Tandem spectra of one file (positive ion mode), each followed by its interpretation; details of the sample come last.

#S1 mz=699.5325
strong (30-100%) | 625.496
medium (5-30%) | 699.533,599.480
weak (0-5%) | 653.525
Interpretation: Tentative formulas, best first: C42H71N2O6+ 0.65. Top candidate: [M+H]+ of C42H70N2O6. If C42H71N2O6+: peaks explained: 653.525 C41H69N2O4+, 625.496 C39H65N2O4+, 599.480 C37H63N2O4+. Retention time: 726 s.

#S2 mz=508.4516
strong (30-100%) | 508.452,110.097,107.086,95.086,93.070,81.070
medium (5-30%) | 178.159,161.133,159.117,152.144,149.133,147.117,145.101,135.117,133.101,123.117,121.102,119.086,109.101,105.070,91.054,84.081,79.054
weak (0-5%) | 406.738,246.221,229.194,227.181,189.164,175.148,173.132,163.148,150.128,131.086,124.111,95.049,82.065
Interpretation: C35H58NO+; most likely C35H57NO as [M+H]+. No structure assigned. Estimated probability 0.82. Retention time: 705 s.
Peak formulas, by exact mass: 508.452 = C35H58NO+ precursor | 246.221 = C17H28N+ | 189.164 = C14H21+ | 178.159 = C12H20N+ | 175.148 = C13H19+ | 173.132 = C13H17+ | 163.148 = C12H19+ | 161.133 = C12H17+ | 159.117 = C12H15+ | 152.144 = C10H18N+ | 150.128 = C10H16N+ | 149.133 = C11H17+ | 147.117 = C11H15+ | 145.101 = C11H13+ | 135.117 = C10H15+ | 133.101 = C10H13+ | 131.086 = C10H11+ | 124.111 = C8H14N+ | 123.117 = C9H15+ | 121.102 = C9H13+ | 119.086 = C9H11+ | 110.097 = C7H12N+ | 109.101 = C8H13+ | 107.086 = C8H11+ | 105.070 = C8H9+ | 95.086 = C7H11+ | 95.049 = C6H7O+ | 93.070 = C7H9+ | 91.054 = C7H7+ | 84.081 = C5H10N+ | 82.065 = C5H8N+ | 81.070 = C6H9+ | 79.054 = C6H7+

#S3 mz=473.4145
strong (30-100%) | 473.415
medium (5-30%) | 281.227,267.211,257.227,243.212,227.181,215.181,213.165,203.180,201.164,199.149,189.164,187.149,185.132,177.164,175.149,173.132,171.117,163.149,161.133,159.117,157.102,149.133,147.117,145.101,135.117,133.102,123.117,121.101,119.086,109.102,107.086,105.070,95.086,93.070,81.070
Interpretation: Tentative formulas, best first: C35H53+ 0.89. If C35H53+: fragments: 281.227 C21H29+, 267.211 C20H27+, 257.227 C19H29+, 227.181 C17H23+, 215.181 C16H23+, 203.180 C15H23+, 201.164 C15H21+, 199.149 C15H19+, 189.164 C14H21+, 187.149 C14H19+, 177.164 C13H21+, 175.149 C13H19+, 173.132 C13H17+, 171.117 C13H15+, 163.149 C12H19+, 161.133 C12H17+, 159.117 C12H15+, 157.102 C12H13+, 149.133 C11H17+, 147.117 C11H15+, 145.101 C11H13+, 135.117 C10H15+, 133.102 C10H13+, 123.117 C9H15+, 121.101 C9H13+, 119.086 C9H11+, 109.102 C8H13+, 107.086 C8H11+, 105.070 C8H9+, 95.086 C7H11+, 93.070 C7H9+, 81.070 C6H9+. Retention time: 706 s.

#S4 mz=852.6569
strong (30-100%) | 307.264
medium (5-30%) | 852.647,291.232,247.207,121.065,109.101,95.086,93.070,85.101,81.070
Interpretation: Unassigned. Retention time: 756 s.

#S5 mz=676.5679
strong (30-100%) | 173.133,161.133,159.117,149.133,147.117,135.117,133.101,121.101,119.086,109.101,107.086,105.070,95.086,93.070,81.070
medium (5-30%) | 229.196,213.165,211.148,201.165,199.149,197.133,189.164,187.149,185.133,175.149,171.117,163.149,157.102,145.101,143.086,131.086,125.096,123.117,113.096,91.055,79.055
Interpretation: Tentative formulas, best first: C45H74NO3+ 0.77. Top candidate: [M+NH4]+ of C45H70O3. If C45H74NO3+: main product ions: 229.196 C17H25+, 213.165 C16H21+, 211.148 C16H19+, 201.165 C15H21+, 199.149 C15H19+, 197.133 C15H17+, 189.164 C14H21+, 187.149 C14H19+, 185.133 C14H17+, 175.149 C13H19+, 173.133 C13H17+, 171.117 C13H15+, 163.149 C12H19+, 161.133 C12H17+, 159.117 C12H15+, 157.102 C12H13+, 149.133 C11H17+, 147.117 C11H15+, 145.101 C11H13+, 143.086 C11H11+, 135.117 C10H15+, 133.101 C10H13+, 131.086 C10H11+, 125.096 C8H13O+, 123.117 C9H15+, 121.101 C9H13+, 119.086 C9H11+, 113.096 C7H13O+, 109.101 C8H13+, 107.086 C8H11+, 105.070 C8H9+, 95.086 C7H11+, 93.070 C7H9+, 91.055 C7H7+, 81.070 C6H9+, 79.055 C6H7+. Retention time: 667 s.

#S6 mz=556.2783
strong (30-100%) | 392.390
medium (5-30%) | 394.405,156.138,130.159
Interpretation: Not annotated. Retention time: 703 s.

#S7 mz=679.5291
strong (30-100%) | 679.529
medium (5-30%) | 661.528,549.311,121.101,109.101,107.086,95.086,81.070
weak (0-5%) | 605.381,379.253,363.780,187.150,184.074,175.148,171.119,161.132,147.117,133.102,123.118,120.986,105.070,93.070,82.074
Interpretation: Unassigned. Retention time: 666 s.

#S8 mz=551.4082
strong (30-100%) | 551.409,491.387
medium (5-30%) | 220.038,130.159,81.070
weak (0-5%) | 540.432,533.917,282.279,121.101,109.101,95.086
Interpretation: Tentative composition C34H56NaO4+. Estimated probability 0.71. Retention time: 649 s.
Peak formulas, by exact mass: 551.409 = C34H56NaO4+ precursor | 491.387 = C32H52NaO2+ | 121.101 = C9H13+ | 109.101 = C8H13+ | 95.086 = C7H11+ | 81.070 = C6H9+

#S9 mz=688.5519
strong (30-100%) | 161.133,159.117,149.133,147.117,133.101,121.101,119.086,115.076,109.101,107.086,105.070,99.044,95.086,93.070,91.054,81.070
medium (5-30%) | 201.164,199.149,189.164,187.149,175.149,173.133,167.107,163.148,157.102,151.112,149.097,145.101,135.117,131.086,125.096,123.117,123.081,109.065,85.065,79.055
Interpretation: Tentative formulas, best first: C42H74NO6+ 0.90. Top candidate: [M+NH4]+ of C42H70O6. If C42H74NO6+: fragments: 201.164 C15H21+, 199.149 C15H19+, 189.164 C14H21+, 187.149 C14H19+, 175.149 C13H19+, 173.133 C13H17+, 167.107 C10H15O2+, 163.148 C12H19+, 161.133 C12H17+, 159.117 C12H15+, 157.102 C12H13+, 151.112 C10H15O+, 149.133 C11H17+, 149.097 C10H13O+, 147.117 C11H15+, 145.101 C11H13+, 135.117 C10H15+, 133.101 C10H13+, 131.086 C10H11+, 125.096 C8H13O+, 123.117 C9H15+, 123.081 C8H11O+, 121.101 C9H13+, 119.086 C9H11+, 115.076 C6H11O2+, 109.101 C8H13+, 109.065 C7H9O+, 107.086 C8H11+, 105.070 C8H9+, 99.044 C5H7O2+, 95.086 C7H11+, 93.070 C7H9+, 91.054 C7H7+, 85.065 C5H9O+, 81.070 C6H9+, 79.055 C6H7+. Retention time: 708 s.

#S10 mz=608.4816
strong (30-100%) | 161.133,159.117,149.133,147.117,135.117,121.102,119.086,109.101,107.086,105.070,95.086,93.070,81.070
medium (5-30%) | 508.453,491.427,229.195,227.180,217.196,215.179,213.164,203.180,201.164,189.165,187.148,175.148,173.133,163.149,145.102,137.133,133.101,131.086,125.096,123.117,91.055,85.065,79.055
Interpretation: Tentative formulas, best first: C36H67NO4P+ 0.26. Retention time: 683 s.

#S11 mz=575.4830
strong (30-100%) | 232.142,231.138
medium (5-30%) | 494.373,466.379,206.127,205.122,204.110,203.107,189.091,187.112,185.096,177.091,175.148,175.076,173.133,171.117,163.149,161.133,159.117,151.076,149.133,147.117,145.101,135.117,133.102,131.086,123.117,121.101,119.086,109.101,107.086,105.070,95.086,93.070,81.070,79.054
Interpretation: No confident match or formula. Retention time: 680 s.

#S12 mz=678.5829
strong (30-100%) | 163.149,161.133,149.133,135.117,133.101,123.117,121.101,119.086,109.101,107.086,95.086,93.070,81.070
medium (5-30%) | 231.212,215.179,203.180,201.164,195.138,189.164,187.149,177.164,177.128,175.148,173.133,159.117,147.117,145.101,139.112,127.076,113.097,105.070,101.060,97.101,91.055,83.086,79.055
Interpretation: Tentative composition C45H76NO3+. Estimated probability 0.65. Retention time: 778 s.
Peak formulas, by exact mass: 231.212 = C17H27+ | 215.179 = C16H23+ | 203.180 = C15H23+ | 201.164 = C15H21+ | 195.138 = C12H19O2+ | 189.164 = C14H21+ | 187.149 = C14H19+ | 177.164 = C13H21+ | 177.128 = C12H17O+ | 175.148 = C13H19+ | 173.133 = C13H17+ | 163.149 = C12H19+ | 161.133 = C12H17+ | 159.117 = C12H15+ | 149.133 = C11H17+ | 147.117 = C11H15+ | 145.101 = C11H13+ | 139.112 = C9H15O+ | 135.117 = C10H15+ | 133.101 = C10H13+ | 127.076 = C7H11O2+ | 123.117 = C9H15+ | 121.101 = C9H13+ | 119.086 = C9H11+ | 113.097 = C7H13O+ | 109.101 = C8H13+ | 107.086 = C8H11+ | 105.070 = C8H9+ | 101.060 = C5H9O2+ | 97.101 = C7H13+ | 95.086 = C7H11+ | 93.070 = C7H9+ | 91.055 = C7H7+ | 83.086 = C6H11+ | 81.070 = C6H9+ | 79.055 = C6H7+

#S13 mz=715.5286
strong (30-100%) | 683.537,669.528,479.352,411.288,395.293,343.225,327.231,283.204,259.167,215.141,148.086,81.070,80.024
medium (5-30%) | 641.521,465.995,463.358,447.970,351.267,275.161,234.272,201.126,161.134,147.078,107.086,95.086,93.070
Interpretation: Unassigned. Retention time: 717 s.

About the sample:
Acquired on: Q Exactive
Run type: blank
Method: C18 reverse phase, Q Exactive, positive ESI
Project: Lab ETNP 2017 and 2018
